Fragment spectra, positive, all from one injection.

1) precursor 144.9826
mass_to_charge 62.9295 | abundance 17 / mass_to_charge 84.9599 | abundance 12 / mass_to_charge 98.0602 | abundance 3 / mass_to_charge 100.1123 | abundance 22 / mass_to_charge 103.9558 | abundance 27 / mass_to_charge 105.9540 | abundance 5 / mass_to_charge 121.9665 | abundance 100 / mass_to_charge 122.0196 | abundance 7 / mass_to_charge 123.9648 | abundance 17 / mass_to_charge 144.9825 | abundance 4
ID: Reads as inorganic or metal-containing ion. It comes off at 4.0 min.

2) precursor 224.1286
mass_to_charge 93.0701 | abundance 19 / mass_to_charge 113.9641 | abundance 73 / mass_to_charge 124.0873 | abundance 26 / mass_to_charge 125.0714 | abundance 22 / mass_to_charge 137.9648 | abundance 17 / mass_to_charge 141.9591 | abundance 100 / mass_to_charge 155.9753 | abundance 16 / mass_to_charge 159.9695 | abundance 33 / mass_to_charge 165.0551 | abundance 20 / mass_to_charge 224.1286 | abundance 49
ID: Best ion formula, uncertain: C12H18NO3+. The call may need more than this one scan. Some main peaks are unassigned, so the spectrum may be mixed. It comes off at 4.0 min.

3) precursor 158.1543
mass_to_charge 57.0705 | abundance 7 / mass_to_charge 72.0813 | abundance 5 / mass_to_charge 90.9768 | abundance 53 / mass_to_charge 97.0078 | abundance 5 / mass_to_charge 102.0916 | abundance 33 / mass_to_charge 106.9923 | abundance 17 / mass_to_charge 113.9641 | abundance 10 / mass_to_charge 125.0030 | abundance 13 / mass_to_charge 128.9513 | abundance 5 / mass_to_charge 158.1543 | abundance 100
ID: The ion is C9H20NO+. It comes off at 4.1 min.

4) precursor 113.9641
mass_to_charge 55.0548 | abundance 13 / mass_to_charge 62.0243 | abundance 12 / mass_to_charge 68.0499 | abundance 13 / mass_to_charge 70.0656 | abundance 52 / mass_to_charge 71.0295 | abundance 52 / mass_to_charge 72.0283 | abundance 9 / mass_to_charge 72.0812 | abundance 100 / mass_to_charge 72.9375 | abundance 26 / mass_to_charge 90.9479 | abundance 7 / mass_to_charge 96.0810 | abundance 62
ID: Probably not a sample metabolite as such: iron adduct ion, FeC2H4NO+. This scan alone may not settle the call. It comes off at 4.1 min.

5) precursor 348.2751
mass_to_charge 85.1013 | abundance 21 | ion C6H13+ / mass_to_charge 91.8878 | abundance 13 / mass_to_charge 93.0701 | abundance 11 | ion C7H9+ / mass_to_charge 95.0858 | abundance 23 | ion C7H11+ / mass_to_charge 113.0965 | abundance 23 | ion C7H13O+ / mass_to_charge 121.1017 | abundance 20 | ion C9H13+ / mass_to_charge 139.1122 | abundance 14 | ion C9H15O+ / mass_to_charge 277.2166 | abundance 48 | ion C18H29O2+ loss of H9NO3 / mass_to_charge 295.2272 | abundance 100 | ion C18H31O3+ loss of 2 H2O + NH3 / mass_to_charge 296.2309 | abundance 24
ID: Best ion formula, uncertain: C18H38NO5+. It comes off at 4.1 min.

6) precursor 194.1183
mass_to_charge 58.0657 | abundance 13 | ion C3H8N+ loss of C8H8O2 / mass_to_charge 89.0599 | abundance 17 / mass_to_charge 113.9639 | abundance 13 / mass_to_charge 125.9646 | abundance 9 / mass_to_charge 131.9516 | abundance 10 / mass_to_charge 135.0446 | abundance 44 | ion C8H7O2+ loss of C3H9N / mass_to_charge 149.9619 | abundance 9 / mass_to_charge 172.9780 | abundance 10 / mass_to_charge 177.1643 | abundance 16 / mass_to_charge 194.1184 | abundance 100 | ion C11H16NO2+ precursor
ID: Likely formula C11H15NO2 ([M+H]+, ion C11H16NO2+). It comes off at 4.1 min.
Structure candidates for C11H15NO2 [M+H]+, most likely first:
- 1,3-Benzodioxolylbutanamine, CCC(N)Cc1ccc2c(c1)OCO2 (9%)
- CNC(C)Cc1cccc(C(=O)O)c1 (in silico) (4%)
- other (87%)

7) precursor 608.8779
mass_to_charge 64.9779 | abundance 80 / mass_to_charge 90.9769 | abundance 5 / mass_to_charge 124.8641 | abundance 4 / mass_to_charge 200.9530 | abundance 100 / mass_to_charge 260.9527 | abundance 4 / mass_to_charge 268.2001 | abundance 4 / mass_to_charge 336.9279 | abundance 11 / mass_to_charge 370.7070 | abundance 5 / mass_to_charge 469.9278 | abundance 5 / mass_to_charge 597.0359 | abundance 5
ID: Reads as inorganic or metal-containing ion. It comes off at 4.1 min.

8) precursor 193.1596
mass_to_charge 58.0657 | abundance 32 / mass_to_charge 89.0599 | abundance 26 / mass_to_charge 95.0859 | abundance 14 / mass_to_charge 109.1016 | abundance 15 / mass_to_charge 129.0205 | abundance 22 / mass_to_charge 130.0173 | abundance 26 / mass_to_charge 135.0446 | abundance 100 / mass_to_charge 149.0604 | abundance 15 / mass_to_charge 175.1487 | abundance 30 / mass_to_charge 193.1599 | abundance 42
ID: The ion is C13H21O+. This scan alone may not settle the call. Some main peaks are unassigned, so the spectrum may be mixed. It comes off at 4.1 min.

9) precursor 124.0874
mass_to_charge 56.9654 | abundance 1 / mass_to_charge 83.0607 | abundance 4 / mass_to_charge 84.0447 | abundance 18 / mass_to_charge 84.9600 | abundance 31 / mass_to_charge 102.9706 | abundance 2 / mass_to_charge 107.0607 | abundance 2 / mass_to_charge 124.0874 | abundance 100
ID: Best ion formula, uncertain: C6H10N3+. The call may need more than this one scan. It comes off at 4.1 min.

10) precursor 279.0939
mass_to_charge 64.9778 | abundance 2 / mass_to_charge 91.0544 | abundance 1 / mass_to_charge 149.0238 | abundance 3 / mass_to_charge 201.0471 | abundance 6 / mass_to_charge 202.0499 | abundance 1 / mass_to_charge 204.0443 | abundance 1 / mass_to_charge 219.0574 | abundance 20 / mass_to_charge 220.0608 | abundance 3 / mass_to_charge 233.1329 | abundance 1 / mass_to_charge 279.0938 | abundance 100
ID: Best ion formula, uncertain: C18H16OP+. It comes off at 4.1 min.

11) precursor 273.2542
mass_to_charge 83.0858 | abundance 15 | ion C6H11+ loss of C9H22N2O2 / mass_to_charge 90.9768 | abundance 14 / mass_to_charge 95.0858 | abundance 33 | ion C7H11+ loss of C8H22N2O2 / mass_to_charge 97.1014 | abundance 16 | ion C7H13+ loss of C8H20N2O2 / mass_to_charge 109.1016 | abundance 27 | ion C8H13+ loss of C7H20N2O2 / mass_to_charge 175.1486 | abundance 42 / mass_to_charge 193.1595 | abundance 38 / mass_to_charge 211.1699 | abundance 19 / mass_to_charge 228.1963 | abundance 100 | ion C13H26NO2+ loss of C2H7N / mass_to_charge 229.1997 | abundance 16
ID: Best ion formula, uncertain: C15H33N2O2+. This scan alone may not settle the call. It comes off at 4.2 min.

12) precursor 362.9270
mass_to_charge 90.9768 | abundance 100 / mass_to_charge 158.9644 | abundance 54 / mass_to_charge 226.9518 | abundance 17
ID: Probably not a sample metabolite as such: salt cluster ion, C5H5O10Na6+. It comes off at 4.2 min.

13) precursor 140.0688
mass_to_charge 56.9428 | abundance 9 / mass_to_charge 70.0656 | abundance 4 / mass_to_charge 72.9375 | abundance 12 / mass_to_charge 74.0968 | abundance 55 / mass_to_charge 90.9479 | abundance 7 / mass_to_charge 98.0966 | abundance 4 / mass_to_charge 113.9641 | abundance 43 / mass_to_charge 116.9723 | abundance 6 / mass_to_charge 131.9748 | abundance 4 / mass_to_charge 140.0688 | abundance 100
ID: Reads as inorganic or metal-containing ion. This scan alone may not settle the call. It comes off at 4.3 min.

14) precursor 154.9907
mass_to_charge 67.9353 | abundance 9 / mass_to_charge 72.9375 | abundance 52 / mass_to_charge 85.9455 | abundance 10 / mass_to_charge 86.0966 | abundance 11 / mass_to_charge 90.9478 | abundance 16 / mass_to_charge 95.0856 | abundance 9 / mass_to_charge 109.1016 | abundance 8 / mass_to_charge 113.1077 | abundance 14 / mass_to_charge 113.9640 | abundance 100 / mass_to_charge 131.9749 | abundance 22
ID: Reads as inorganic or metal-containing ion. It comes off at 4.3 min.

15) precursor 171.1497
mass_to_charge 72.0448 | abundance 32 | ion C3H6NO+ loss of C6H13N / mass_to_charge 88.9528 | abundance 39 / mass_to_charge 89.0712 | abundance 50 | ion C3H9N2O+ loss of C6H10 / mass_to_charge 100.1123 | abundance 100 | ion C6H14N+ loss of C3H5NO / mass_to_charge 122.0197 | abundance 16 / mass_to_charge 132.0042 | abundance 13 / mass_to_charge 142.1470 | abundance 50 / mass_to_charge 148.9776 | abundance 17 / mass_to_charge 150.0146 | abundance 20 / mass_to_charge 171.1497 | abundance 63 | ion C9H19N2O+ precursor
ID: Likely formula C9H18N2O ([M+H]+, ion C9H19N2O+). It comes off at 4.4 min.

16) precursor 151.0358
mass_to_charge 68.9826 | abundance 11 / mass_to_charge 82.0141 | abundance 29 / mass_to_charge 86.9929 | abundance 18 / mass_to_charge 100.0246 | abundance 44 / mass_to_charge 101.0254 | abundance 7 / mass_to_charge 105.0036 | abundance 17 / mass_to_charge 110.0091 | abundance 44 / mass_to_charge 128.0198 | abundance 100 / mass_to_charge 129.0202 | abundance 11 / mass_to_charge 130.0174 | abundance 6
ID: Probably not a sample metabolite as such: magnesium adduct ion, MgC5H7N2O2+. It comes off at 4.4 min.

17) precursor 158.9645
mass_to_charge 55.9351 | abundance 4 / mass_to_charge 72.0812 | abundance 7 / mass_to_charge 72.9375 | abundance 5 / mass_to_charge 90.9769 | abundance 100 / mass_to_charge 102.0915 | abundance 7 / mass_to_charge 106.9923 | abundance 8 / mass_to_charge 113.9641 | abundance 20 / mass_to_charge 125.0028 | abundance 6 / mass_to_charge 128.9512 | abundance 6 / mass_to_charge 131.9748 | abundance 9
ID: Reads as inorganic or metal-containing ion. This scan alone may not settle the call. It comes off at 4.4 min.

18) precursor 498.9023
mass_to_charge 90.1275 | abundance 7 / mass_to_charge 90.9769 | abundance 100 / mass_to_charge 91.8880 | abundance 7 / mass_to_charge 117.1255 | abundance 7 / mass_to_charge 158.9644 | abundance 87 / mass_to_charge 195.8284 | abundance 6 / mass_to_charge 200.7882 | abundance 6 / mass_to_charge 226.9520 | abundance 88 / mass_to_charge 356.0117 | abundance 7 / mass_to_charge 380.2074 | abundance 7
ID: Probably not a sample metabolite as such: salt cluster ion, C7H3O10F6Na6+. It comes off at 4.4 min.

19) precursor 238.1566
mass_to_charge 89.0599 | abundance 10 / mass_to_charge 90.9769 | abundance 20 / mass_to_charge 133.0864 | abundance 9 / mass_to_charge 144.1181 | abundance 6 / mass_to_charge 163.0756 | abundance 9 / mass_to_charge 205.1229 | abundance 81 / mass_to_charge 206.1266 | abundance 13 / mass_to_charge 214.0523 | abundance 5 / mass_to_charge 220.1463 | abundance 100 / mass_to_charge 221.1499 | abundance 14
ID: Formula candidates: C10H25NO3P+ (score 0.58, explains 57%). The first would be C10H24NO3P as [M+H]+. Losses from the precursor: H2O to 220.1463. By mass alone: 89.0599 C4H9O2+. It comes off at 4.4 min.

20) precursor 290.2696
mass_to_charge 56.0502 | abundance 4 | ion C3H6N+ / mass_to_charge 57.0705 | abundance 3 | ion C4H9+ / mass_to_charge 58.0657 | abundance 5 | ion C3H8N+ / mass_to_charge 74.0605 | abundance 5 | ion C3H8NO+ / mass_to_charge 88.0760 | abundance 3 | ion C4H10NO+ / mass_to_charge 91.8879 | abundance 3 / mass_to_charge 122.0817 | abundance 5 | ion C4H12NO3+ loss of C12H24 / mass_to_charge 242.2483 | abundance 29 | ion C15H32NO+ loss of CH4O2 / mass_to_charge 243.2518 | abundance 5 / mass_to_charge 290.2694 | abundance 100 | ion C16H36NO3+ precursor
ID: Likely formula C16H35NO3 ([M+H]+, ion C16H36NO3+). Likely class: Organonitrogen compounds. It comes off at 4.4 min.
Structure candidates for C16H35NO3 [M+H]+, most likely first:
- N,N-bis(2-hydroxyethyl)dodecan-1-amine oxide, CCCCCCCCCCCC[N+]([O-])(CCO)CCO (49%)
- other (51%)

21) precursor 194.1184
mass_to_charge 58.0657 | abundance 12 | ion C3H8N+ loss of C8H8O2 / mass_to_charge 89.0599 | abundance 17 / mass_to_charge 113.9641 | abundance 14 / mass_to_charge 125.9646 | abundance 9 / mass_to_charge 130.0175 | abundance 11 / mass_to_charge 131.9514 | abundance 14 / mass_to_charge 135.0446 | abundance 50 | ion C8H7O2+ loss of C3H9N / mass_to_charge 149.0602 | abundance 9 | ion C9H9O2+ loss of C2H7N / mass_to_charge 149.9620 | abundance 11 / mass_to_charge 194.1184 | abundance 100 | ion C11H16NO2+ precursor
ID: Likely formula C11H15NO2 ([M+H]+, ion C11H16NO2+). It comes off at 4.5 min.
Structure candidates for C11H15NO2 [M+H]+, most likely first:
- 1,3-Benzodioxolylbutanamine, CCC(N)Cc1ccc2c(c1)OCO2 (8%)
- CNC(C)Cc1cccc(C(=O)O)c1 (in silico) (3%)
- other (89%)

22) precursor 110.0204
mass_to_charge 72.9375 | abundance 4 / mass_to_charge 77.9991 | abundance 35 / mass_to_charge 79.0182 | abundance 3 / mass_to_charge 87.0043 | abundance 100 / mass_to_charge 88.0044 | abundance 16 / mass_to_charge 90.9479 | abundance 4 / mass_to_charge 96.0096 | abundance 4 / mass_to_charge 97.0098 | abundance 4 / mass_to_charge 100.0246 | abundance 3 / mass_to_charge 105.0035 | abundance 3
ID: Probably not a sample metabolite as such: magnesium adduct ion, MgC2H4N3O+. It comes off at 4.5 min.

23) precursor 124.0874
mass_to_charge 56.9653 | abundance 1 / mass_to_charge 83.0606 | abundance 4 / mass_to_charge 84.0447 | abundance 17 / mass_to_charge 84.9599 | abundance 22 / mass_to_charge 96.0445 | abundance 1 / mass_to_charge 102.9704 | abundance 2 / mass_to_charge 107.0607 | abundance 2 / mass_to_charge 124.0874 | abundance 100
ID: The ion is C6H10N3+. Possibly formed in the source. It comes off at 4.5 min.

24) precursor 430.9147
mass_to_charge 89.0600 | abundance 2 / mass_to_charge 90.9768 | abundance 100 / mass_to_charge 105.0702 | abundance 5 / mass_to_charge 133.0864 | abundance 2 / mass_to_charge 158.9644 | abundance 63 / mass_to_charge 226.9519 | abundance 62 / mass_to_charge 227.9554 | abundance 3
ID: Probably not a sample metabolite as such: salt cluster ion, C6H6O12Na7+. It comes off at 4.5 min.

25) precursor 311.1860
mass_to_charge 57.0705 | abundance 14 | ion C4H9+ / mass_to_charge 153.0550 | abundance 5 | ion C8H9O3+ loss of C9H18O2 / mass_to_charge 181.0499 | abundance 6 | ion C9H9O4+ loss of C8H18O / mass_to_charge 181.0845 | abundance 4 / mass_to_charge 209.1179 | abundance 100 | ion C12H17O3+ loss of C5H10O2 / mass_to_charge 210.1214 | abundance 22 / mass_to_charge 237.1125 | abundance 83 | ion C13H17O4+ loss of C4H10O / mass_to_charge 238.1160 | abundance 10 / mass_to_charge 255.1231 | abundance 15 | ion C13H19O5+ loss of C4H8 / mass_to_charge 311.1855 | abundance 10 | ion C17H27O5+ precursor
ID: Likely formula C17H26O5 ([M+H]+, ion C17H27O5+). It comes off at 4.5 min.

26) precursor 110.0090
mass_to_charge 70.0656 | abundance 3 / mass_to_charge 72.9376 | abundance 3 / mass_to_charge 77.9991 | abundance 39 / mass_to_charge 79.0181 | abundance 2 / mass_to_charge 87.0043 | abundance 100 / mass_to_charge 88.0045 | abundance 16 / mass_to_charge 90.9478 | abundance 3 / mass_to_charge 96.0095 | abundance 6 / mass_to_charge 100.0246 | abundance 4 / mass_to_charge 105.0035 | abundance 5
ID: Probably not a sample metabolite as such: magnesium adduct ion, MgC3H4NO2+. It comes off at 4.6 min.

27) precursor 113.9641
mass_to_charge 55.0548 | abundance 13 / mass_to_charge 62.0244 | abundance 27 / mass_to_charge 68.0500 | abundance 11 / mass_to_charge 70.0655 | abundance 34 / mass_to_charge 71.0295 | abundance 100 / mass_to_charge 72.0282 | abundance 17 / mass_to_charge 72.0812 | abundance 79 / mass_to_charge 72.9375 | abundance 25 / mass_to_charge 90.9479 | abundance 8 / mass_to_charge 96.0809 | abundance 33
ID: Probably not a sample metabolite as such: iron adduct ion, FeC2H4NO+. This scan alone may not settle the call. It comes off at 4.6 min.

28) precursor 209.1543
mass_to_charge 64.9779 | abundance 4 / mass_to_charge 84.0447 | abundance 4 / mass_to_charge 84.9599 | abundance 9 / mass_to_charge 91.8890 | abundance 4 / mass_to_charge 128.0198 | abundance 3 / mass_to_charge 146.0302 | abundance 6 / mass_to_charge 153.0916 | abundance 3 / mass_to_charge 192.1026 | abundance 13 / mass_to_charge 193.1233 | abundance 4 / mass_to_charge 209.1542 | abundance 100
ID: Losses from the precursor: C4H8 to 153.0916. It comes off at 4.6 min.

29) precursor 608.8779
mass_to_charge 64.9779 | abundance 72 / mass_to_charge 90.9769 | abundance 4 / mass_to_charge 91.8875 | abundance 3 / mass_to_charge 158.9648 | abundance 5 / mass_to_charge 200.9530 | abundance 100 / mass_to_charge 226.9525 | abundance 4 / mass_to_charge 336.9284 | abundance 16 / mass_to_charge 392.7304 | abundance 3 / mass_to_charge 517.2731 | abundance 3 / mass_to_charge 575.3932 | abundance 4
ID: Reads as inorganic or metal-containing ion. It comes off at 4.6 min.

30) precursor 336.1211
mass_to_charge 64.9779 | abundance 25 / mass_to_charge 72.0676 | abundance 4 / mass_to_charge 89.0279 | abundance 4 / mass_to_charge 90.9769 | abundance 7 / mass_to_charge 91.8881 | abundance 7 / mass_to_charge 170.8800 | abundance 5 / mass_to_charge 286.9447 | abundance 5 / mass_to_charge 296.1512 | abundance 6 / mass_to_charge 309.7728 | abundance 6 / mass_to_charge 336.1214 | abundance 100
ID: The ion is C18H19NNaO4+. Another ion of the same compound would help confirm this. It comes off at 4.6 min.

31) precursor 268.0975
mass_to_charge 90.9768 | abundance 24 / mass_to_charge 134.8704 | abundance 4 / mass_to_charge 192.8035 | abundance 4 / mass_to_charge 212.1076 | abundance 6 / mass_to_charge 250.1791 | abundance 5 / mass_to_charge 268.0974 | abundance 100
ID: Best ion formula, uncertain: C16H14NO3+. It comes off at 4.6 min.

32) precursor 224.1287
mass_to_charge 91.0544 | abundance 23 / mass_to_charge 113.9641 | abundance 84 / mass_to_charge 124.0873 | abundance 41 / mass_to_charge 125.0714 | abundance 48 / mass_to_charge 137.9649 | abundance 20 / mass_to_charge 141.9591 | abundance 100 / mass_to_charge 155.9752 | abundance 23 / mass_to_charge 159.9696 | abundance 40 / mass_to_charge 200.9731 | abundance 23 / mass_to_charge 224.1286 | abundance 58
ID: Best ion formula, uncertain: C12H18NO3+. The call may need more than this one scan. Some main peaks are unassigned, so the spectrum may be mixed. It comes off at 4.7 min.

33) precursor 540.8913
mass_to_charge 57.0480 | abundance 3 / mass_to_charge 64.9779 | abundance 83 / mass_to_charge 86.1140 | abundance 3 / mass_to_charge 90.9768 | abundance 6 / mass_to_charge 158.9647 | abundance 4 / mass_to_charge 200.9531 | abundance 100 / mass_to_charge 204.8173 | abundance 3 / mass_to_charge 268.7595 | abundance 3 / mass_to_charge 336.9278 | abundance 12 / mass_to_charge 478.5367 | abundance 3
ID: Reads as inorganic or metal-containing ion. It comes off at 4.7 min.

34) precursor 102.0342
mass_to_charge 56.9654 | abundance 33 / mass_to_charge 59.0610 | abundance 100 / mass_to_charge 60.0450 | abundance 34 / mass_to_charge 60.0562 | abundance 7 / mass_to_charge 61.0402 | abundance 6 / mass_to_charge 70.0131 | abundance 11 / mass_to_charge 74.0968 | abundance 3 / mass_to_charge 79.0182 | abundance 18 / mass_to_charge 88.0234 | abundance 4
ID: Unknown. It comes off at 4.7 min.

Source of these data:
Acquired on: Q Exactive
Sample metadata: method: Q Exactive, C18 reverse phase, positive mode; run type: blank
Title: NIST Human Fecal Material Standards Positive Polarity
